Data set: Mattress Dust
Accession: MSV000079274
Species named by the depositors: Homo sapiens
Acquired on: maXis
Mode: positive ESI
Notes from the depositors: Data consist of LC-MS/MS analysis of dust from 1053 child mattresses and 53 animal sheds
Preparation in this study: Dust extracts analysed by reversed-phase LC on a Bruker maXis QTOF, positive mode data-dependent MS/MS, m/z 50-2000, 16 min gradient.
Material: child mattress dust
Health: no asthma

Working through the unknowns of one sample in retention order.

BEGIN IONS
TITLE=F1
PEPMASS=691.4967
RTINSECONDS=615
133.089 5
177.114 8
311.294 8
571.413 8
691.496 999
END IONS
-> Tentative composition C43H68N2O3P+.

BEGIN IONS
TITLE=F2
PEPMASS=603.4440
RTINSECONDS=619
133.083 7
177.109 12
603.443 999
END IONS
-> Tentative composition C31H64NaO9+. This scan alone may not settle the call.

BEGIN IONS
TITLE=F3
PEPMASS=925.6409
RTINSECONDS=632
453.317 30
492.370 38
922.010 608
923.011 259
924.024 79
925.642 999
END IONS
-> The ion is C46H94NaO16+. Another ion of the same compound would help confirm this.

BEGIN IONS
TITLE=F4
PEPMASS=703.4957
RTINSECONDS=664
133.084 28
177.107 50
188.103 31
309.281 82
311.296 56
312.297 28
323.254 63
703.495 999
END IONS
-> Tentatively CCCCCCCCCCCCCCCCCC(=O)OCCOCCOCCOCCOCCOCCOCCOCCOCCO or a related isomer (C36H72O11, [M+Na]+). Likely class: Fatty Acyls. Another ion of the same compound would help confirm this.
Annotated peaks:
133.084 = C6H13O3+
309.281 = C20H37O2+
311.296 = C20H39O2+
323.254 = C18H36NaO3+
703.495 = C36H72NaO11+ precursor

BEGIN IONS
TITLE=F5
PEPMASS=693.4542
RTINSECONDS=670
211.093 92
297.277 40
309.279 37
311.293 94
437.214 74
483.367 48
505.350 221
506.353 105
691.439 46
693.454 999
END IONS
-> Tentative composition C37H66NaO10+.
Annotated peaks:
211.093 = C9H16NaO4+
297.277 = C19H37O2+
311.293 = C20H39O2+
437.214 = C21H34NaO8+
693.454 = C37H66NaO10+ precursor

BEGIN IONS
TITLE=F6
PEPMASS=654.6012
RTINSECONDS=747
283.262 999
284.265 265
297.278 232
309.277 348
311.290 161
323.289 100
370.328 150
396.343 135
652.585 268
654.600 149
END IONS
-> Tentative composition C40H80NO5+. Another ion of the same compound would help confirm this.
Annotated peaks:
283.262 = C18H35O2+
297.278 = C19H37O2+
309.277 = C20H37O2+
370.328 = C22H44NO3+
396.343 = C24H46NO3+
654.600 = C40H80NO5+ precursor

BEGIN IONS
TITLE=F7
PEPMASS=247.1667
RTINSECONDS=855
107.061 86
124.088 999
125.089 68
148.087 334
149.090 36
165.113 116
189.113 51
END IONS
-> Tentative composition C12H19N6+.
Annotated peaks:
107.061 = C6H7N2+
124.088 = C6H10N3+
148.087 = C8H10N3+ (loss of C4H9N3)
165.113 = C8H13N4+ (loss of C4H6N2)
189.113 = C10H13N4+ (loss of C2H6N2)
